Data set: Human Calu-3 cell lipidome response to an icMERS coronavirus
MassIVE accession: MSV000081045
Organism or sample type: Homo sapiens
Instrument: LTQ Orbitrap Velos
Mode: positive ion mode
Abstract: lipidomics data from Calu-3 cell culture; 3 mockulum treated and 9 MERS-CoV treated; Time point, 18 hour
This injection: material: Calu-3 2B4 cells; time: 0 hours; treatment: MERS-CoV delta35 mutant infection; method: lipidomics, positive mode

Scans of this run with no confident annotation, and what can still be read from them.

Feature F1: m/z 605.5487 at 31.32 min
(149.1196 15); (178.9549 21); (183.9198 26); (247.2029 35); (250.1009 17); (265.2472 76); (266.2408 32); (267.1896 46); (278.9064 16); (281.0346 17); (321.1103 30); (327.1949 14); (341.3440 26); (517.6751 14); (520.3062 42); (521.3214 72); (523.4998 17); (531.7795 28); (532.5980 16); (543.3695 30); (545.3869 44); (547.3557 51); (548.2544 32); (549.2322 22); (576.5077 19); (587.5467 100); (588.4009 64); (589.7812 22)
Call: Ion formula C39H73O4+; adduct and structure open. A better scan would help confirm this.

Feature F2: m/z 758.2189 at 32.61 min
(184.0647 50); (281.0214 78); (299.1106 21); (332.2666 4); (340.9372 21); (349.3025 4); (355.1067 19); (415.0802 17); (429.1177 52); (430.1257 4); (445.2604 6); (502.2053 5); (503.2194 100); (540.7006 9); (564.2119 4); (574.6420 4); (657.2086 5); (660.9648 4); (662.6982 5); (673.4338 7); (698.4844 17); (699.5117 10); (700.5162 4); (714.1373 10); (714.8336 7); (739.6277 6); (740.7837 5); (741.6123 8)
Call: Likely siloxane background ion. A better scan would help confirm this.

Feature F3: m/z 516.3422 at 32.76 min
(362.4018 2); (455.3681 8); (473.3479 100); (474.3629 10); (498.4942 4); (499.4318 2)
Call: Ion formula C25H52NNaO6P+; adduct and structure open. Another ion of the same compound would help confirm this. Some main peaks are unassigned, so the spectrum may be mixed.

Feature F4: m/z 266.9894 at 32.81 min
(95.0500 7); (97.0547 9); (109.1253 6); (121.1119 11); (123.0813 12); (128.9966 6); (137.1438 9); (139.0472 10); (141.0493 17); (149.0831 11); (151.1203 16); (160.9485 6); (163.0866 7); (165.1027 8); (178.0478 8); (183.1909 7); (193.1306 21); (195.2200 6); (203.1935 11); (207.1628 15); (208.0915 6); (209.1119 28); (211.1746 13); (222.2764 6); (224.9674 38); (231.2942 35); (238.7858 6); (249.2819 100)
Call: Likely inorganic or metal-containing ion. A better scan would help confirm this.

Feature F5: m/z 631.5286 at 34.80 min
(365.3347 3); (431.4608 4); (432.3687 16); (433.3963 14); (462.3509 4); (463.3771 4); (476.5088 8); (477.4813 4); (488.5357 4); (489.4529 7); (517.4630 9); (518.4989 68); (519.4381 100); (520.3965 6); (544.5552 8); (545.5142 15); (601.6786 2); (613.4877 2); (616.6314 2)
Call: Best ion formula, uncertain: C40H71O5+.

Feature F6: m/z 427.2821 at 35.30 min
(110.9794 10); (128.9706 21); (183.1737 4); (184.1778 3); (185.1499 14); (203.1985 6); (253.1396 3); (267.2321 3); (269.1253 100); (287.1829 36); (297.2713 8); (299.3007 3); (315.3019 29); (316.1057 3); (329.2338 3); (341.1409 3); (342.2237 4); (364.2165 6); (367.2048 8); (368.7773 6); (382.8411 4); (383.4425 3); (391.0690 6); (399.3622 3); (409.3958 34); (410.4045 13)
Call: Best ion formula, uncertain: C25H40NaO4+. Another ion of the same compound would help confirm this.

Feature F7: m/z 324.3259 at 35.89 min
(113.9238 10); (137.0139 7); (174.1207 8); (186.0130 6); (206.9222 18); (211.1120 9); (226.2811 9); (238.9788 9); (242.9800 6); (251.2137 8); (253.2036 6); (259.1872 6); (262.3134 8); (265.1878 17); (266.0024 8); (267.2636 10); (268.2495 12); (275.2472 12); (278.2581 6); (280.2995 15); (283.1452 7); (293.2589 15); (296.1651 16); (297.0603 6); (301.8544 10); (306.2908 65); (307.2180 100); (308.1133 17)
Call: Best ion formula, uncertain: C21H42NO+. A better scan would help confirm this.

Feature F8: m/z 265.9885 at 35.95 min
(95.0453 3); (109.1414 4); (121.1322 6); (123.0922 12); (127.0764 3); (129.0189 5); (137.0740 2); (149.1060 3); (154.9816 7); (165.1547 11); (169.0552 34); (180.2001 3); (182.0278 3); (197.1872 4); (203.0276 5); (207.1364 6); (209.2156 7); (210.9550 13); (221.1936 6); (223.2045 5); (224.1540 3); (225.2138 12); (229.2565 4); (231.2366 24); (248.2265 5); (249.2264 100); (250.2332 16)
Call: Likely inorganic or metal-containing ion. A better scan would help confirm this.

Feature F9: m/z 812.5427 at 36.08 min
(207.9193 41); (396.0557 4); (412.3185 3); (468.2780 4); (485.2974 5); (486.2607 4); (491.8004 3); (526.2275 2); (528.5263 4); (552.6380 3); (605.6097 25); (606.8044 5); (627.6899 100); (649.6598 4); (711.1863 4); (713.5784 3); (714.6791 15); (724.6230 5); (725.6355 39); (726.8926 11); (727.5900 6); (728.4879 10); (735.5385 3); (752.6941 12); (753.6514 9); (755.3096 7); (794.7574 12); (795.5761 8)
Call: Best ion formula, uncertain: C44H79NO10P+. Some main peaks are unassigned, so the spectrum may be mixed.

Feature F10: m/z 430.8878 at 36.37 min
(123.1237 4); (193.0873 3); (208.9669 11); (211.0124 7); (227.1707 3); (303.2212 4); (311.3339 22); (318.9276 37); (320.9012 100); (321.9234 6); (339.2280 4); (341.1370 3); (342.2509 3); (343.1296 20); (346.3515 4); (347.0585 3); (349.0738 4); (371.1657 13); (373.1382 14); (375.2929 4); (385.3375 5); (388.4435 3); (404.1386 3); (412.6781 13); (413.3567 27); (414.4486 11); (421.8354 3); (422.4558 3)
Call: Likely inorganic or metal-containing ion. A better scan would help confirm this.

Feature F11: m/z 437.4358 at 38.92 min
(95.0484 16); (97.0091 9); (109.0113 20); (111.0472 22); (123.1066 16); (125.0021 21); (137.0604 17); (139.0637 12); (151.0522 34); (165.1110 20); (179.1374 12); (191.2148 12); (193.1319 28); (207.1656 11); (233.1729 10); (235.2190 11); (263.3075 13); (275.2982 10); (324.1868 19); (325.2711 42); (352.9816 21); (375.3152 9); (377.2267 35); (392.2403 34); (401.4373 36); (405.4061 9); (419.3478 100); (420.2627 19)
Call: Best ion formula, uncertain: C29H57O2+. A better scan would help confirm this. Some main peaks are unassigned, so the spectrum may be mixed.

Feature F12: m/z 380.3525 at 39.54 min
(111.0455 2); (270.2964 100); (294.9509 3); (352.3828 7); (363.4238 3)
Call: Ion formula C24H46NO2+; adduct and structure open. A better scan would help confirm this. Some main peaks are unassigned, so the spectrum may be mixed.

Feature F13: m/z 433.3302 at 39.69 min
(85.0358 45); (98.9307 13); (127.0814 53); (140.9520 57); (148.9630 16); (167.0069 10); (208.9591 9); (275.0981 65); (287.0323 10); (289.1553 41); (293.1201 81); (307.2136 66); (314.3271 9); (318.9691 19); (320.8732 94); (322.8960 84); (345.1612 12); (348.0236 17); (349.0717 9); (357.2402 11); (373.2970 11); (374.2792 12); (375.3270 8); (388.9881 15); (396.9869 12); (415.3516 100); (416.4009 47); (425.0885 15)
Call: Best ion formula, uncertain: C27H45O4+. A better scan would help confirm this. Some main peaks are unassigned, so the spectrum may be mixed.

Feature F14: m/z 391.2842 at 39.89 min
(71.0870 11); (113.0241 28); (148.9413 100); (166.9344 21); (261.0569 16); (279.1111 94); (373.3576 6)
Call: Best ion formula, uncertain: C24H39O4+. A better scan would help confirm this. Some main peaks are unassigned, so the spectrum may be mixed.

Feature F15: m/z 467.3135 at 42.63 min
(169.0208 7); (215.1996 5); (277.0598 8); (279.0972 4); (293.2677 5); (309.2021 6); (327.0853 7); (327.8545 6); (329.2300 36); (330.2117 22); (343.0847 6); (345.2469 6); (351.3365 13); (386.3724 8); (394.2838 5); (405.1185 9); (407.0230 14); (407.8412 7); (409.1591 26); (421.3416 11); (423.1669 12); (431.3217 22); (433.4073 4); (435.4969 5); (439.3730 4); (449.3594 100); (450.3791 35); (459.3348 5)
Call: Best ion formula, uncertain: C28H44NaO4+. Another ion of the same compound would help confirm this.

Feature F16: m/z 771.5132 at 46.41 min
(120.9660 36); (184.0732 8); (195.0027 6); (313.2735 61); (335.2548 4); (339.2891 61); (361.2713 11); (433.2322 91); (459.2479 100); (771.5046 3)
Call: Best ion formula, uncertain: C40H77NaO10P+.
Annotated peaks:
  m/z 195.0027 C3H9NaO6P+
  m/z 313.2735 C19H37O3+
  m/z 335.2548 C19H36NaO3+
  m/z 339.2891 C21H39O3+
  m/z 361.2713 C21H38NaO3+
  m/z 433.2322 C19H39NaO7P+
  m/z 459.2479 C21H41NaO7P+
  m/z 771.5046 C40H77NaO10P+ precursor

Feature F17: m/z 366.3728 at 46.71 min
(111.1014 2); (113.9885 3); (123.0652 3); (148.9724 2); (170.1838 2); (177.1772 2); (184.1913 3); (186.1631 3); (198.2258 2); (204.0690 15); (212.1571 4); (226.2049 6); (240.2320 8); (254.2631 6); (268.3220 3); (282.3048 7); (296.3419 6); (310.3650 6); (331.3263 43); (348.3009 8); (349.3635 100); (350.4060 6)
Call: Best ion formula, uncertain: C24H48NO+. A better scan would help confirm this. Some main peaks are unassigned, so the spectrum may be mixed.

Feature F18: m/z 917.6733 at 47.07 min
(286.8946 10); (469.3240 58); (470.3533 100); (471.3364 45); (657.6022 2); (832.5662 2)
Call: Best ion formula, uncertain: C53H94N2O8P+.

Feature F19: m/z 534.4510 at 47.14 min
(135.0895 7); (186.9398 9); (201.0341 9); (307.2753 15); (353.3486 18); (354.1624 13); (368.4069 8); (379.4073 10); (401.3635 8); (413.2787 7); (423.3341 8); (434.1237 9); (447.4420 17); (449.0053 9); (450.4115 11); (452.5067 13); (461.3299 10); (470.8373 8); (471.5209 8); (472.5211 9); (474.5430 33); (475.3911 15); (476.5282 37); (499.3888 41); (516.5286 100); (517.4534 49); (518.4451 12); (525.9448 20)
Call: Best ion formula, uncertain: C33H60NO4+.
